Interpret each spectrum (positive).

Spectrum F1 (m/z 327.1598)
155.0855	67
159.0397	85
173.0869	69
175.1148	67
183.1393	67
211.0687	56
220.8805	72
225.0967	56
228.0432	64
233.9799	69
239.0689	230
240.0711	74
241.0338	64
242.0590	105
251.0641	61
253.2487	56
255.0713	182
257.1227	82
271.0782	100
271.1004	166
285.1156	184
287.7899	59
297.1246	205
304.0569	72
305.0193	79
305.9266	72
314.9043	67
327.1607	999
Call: The ion is C20H23O4+. A better scan would help confirm this. tR 61 s.

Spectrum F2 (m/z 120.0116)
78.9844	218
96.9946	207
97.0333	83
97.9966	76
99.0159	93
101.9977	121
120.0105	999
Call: Ion formula probably C3H6NO2S+. tR 65 s.

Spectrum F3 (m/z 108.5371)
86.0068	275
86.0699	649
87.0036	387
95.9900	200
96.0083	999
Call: Unknown. tR 75 s.

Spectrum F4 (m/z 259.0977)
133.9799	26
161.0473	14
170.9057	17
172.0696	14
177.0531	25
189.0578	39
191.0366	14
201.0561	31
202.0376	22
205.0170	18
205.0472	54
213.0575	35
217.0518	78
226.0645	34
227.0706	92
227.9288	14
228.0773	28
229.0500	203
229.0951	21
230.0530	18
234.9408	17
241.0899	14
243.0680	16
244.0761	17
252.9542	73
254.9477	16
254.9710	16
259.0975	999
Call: Likely formula C15H14O4 ([M+H]+, ion C15H15O4+). tR 82 s.

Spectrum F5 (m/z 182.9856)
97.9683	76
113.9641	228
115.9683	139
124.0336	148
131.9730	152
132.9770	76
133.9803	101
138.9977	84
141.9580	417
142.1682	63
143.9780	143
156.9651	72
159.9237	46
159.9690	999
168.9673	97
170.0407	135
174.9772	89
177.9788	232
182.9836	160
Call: Likely inorganic or metal-containing ion. tR 85 s.

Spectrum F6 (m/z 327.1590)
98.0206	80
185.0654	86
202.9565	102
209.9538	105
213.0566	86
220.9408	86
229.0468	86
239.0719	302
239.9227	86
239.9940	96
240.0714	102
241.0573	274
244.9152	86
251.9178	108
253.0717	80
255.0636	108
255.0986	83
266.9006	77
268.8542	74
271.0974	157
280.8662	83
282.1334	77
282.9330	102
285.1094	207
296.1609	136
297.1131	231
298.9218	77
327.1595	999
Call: Ion formula probably C20H23O4+. tR 91 s.

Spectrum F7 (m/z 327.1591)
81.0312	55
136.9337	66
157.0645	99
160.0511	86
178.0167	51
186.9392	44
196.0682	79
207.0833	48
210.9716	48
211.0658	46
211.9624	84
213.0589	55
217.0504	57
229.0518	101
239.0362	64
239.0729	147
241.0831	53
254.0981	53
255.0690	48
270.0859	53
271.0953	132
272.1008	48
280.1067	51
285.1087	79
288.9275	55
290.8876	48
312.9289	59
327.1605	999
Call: Ion formula probably C20H23O4+. tR 92 s.

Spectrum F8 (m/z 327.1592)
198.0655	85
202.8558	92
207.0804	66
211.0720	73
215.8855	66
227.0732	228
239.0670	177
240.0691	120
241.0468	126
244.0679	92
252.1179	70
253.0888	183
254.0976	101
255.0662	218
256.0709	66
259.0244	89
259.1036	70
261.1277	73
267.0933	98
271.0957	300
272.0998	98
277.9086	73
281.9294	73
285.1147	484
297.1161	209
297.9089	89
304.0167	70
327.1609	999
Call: Ion formula probably C20H23O4+. tR 93 s.

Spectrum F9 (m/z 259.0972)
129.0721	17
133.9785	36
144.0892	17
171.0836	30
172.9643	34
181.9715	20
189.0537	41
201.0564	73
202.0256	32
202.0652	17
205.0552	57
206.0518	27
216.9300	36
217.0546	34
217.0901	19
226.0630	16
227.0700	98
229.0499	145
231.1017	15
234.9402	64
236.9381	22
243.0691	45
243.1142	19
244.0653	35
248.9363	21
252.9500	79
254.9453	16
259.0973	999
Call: Ion formula probably C15H15O4+. tR 117 s.

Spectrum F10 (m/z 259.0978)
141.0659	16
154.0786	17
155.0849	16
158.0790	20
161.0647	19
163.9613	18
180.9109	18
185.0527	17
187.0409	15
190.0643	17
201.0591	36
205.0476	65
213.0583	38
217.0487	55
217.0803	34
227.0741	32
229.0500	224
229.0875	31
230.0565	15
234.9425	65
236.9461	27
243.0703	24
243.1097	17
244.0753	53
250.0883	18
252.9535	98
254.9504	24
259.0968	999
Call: Ion formula probably C15H15O4+. tR 118 s.

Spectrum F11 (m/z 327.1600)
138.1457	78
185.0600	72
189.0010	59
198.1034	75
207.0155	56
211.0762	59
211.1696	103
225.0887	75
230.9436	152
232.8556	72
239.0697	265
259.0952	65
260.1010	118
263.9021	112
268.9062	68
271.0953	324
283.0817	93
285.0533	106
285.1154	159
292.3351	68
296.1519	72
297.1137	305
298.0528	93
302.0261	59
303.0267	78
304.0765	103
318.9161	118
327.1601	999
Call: Ion formula probably C20H23O4+. tR 125 s.

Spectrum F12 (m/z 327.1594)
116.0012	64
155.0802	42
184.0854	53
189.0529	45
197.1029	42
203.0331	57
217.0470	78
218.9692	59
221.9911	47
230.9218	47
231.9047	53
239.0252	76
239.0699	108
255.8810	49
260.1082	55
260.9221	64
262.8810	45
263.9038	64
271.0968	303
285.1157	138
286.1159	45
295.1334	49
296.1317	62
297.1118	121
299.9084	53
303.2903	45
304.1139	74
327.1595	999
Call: Ion formula probably C20H23O4+. tR 126 s.

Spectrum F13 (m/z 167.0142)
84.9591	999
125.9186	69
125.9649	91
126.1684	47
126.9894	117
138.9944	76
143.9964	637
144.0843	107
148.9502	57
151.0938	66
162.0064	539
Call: Likely inorganic or metal-containing ion. A better scan would help confirm this. tR 141 s.

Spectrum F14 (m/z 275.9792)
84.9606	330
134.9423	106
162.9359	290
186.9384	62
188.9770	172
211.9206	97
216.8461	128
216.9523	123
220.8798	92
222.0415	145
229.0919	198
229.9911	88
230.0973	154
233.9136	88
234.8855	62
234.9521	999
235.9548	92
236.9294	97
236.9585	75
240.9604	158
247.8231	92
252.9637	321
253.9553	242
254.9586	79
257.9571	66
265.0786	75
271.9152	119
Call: Likely inorganic or metal-containing ion. A better scan would help confirm this. tR 143 s.

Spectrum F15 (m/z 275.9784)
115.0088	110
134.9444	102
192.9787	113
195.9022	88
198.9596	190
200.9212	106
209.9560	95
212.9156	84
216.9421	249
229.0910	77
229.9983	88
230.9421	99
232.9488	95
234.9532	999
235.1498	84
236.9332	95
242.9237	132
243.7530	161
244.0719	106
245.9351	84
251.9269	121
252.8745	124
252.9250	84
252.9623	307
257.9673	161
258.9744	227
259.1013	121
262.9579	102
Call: Likely inorganic or metal-containing ion. A better scan would help confirm this. tR 146 s.

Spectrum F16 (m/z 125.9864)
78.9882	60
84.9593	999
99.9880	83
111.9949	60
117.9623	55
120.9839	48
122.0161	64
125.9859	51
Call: Probably not a sample metabolite as such: calcium adduct ion, CaC3H4NO2+. tR 155 s.

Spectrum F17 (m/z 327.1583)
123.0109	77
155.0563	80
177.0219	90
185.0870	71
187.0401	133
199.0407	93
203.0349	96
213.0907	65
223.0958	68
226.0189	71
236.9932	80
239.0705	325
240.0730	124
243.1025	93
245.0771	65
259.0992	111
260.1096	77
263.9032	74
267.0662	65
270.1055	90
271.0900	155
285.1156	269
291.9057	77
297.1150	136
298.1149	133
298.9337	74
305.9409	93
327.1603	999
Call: Ion formula probably C20H23O4+. tR 158 s.

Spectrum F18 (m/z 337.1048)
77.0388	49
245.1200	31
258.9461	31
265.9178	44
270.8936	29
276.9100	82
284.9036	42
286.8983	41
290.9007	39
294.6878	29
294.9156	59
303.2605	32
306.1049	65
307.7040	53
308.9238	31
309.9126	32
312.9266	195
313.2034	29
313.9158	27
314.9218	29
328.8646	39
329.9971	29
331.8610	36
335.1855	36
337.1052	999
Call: Ion formula probably C18H18NaO5+. A better scan would help confirm this. tR 159 s.

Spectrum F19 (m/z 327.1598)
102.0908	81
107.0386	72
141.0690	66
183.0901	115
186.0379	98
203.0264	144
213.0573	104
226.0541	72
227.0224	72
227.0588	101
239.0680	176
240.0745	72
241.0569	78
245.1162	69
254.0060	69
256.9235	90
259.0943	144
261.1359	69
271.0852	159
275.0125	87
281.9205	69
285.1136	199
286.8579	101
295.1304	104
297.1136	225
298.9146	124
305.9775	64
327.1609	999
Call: Likely formula C20H22O4 ([M+H]+, ion C20H23O4+). tR 159 s.

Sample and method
Sample origin: Citrus sinensis
Instrument: maXis 4G
Study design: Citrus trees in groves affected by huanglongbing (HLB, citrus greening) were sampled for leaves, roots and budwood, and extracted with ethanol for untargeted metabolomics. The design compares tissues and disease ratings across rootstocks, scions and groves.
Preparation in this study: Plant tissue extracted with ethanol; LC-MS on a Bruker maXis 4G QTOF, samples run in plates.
Run details: genotype: rootstock: Swingle; strain: Hamlin; material: Budwood; hlb disease rating: 3
Dataset: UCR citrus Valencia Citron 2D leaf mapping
